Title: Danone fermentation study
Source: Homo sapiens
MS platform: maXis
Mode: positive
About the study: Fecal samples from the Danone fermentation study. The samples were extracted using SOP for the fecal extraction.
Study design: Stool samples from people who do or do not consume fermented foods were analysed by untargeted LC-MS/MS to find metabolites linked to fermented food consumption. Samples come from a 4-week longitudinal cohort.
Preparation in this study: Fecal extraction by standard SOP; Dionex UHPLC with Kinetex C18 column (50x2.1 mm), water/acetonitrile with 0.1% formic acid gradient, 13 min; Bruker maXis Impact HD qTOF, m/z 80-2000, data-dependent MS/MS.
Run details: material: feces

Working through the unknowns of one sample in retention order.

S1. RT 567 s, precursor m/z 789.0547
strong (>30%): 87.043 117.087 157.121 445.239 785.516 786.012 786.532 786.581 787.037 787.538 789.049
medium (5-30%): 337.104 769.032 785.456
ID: By mass alone: 87.043 C4H7O2+.

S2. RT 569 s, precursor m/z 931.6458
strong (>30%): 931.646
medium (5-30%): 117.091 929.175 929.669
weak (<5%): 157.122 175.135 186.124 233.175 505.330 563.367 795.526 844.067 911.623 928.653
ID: By mass alone: 157.122 C9H17O2+, 117.091 C6H13O2+.

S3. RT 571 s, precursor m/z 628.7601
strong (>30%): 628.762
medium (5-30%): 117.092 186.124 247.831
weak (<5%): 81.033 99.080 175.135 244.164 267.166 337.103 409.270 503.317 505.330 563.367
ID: Reads as inorganic or metal-containing ion. A better scan would help confirm this.

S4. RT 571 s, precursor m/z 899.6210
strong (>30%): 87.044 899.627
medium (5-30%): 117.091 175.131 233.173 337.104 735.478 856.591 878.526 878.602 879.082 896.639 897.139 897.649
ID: By mass alone: 117.091 C6H13O2+, 87.044 C4H7O2+.

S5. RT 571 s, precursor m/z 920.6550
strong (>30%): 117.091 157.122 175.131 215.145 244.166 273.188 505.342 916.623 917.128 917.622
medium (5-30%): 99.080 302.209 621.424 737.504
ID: By mass alone: 157.122 C9H17O2+, 99.080 C6H11O+.

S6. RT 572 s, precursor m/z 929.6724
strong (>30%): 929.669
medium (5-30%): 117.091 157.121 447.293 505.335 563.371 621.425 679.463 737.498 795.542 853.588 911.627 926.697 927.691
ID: By mass alone: 117.091 C6H13O2+.

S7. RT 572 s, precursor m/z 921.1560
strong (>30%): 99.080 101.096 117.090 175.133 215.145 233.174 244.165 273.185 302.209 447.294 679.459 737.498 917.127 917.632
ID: Not annotated.

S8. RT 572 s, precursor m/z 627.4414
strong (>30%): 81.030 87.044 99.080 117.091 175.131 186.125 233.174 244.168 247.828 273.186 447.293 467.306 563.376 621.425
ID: By mass alone: 117.091 C6H13O2+, 87.044 C4H7O2+.
